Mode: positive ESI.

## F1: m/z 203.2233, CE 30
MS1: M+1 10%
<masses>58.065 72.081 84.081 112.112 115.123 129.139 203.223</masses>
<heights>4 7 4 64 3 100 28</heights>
<ann>"C3H8N+ loss of C7H19N3" "C4H10N+ loss of C6H17N3" "C5H10N+ loss of C5H17N3" "" "" "C7H17N2+ loss of C3H10N2" "precursor"</ann>
Assignment: Ion C10H27N4+, likely [M+H]+ of C10H26N4; structure open. Likely class: Organonitrogen compounds. RT 426 s.
Possible structures for C10H26N4 [M+H]+ (probability): Spermine, NCCCNCCCCNCCCN, p=0.30; something else, p=0.70

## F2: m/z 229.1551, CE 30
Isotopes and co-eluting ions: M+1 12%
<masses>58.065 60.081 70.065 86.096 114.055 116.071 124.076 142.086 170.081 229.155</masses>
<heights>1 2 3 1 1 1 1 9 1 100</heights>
<ann>"C3H8N+ loss of C8H13NO3" "C3H10N+ protonated trimethylamine" "C4H8N+ pyrrolinium (proline/pyrrolidine immonium)" "C5H12N+ loss of C6H9NO3" "C5H8NO2+ loss of C6H13NO" "C5H10NO2+ loss of C6H11NO" "C7H10NO+ loss of C4H11NO2" "C7H12NO2+ loss of C4H9NO" "C8H12NO3+ loss of C3H9N" "precursor"</ann>
Assignment: [M]+ of C11H21N2O3, probably Tmap, CC(C(=O)N1CCCC1C(=O)[O-])[N+](C)(C)C. Likely class: Carboxylic acids and derivatives. RT 426 s.
Possible structures for C11H20N2O3 [M]+ (probability): Tmap, CC(C(=O)N1CCCC1C(=O)[O-])[N+](C)(C)C, p=0.70; something else, p=0.30

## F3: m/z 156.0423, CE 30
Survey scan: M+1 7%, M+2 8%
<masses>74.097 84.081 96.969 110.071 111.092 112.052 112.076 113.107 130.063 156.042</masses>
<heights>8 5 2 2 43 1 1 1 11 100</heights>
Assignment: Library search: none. No formula scored well. RT 427 s.

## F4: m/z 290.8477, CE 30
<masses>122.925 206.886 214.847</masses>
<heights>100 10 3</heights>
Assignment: Likely inorganic or metal-containing ion. A better scan would help confirm this. RT 427 s.

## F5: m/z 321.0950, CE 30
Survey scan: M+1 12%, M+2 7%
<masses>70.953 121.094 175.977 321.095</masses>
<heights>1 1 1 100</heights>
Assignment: Composition C11H22KO8+; not identified further. This ion alone may not settle the call. RT 427 s.

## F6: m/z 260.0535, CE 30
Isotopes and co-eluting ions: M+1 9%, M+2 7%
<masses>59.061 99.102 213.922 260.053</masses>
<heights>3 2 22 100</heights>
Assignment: Composition C11H11NNaO5+; not identified further. This ion alone may not settle the call. RT 427 s.

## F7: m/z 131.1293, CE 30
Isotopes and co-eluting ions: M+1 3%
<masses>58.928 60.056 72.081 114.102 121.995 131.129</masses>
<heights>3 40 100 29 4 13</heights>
<ann>"" "" "C4H10N+ loss of CH5N3" "C5H12N3+ loss of NH3" "" "precursor"</ann>
Assignment: Likely Agmatine, N=C(N)NCCCCN or a close isomer (C5H14N4, [M+H]+). Likely class: Organonitrogen compounds. RT 429 s.
Possible structures for C5H14N4 [M+H]+ (probability): Agmatine, N=C(N)NCCCCN, p=0.47; something else, p=0.53

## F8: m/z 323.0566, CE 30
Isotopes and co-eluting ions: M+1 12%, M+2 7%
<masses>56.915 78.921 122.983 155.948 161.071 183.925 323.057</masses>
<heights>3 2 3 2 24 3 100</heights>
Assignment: Likely inorganic or metal-containing ion. RT 429 s.

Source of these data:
Species: Arabidopsis thaliana
Instrument: Thermo Q Exactive HF hybrid Orbitrap
Method: HILIC amide, positive mode
Material: plant tissue
Title: Arabidopsis Nit1 knockout metabolomics
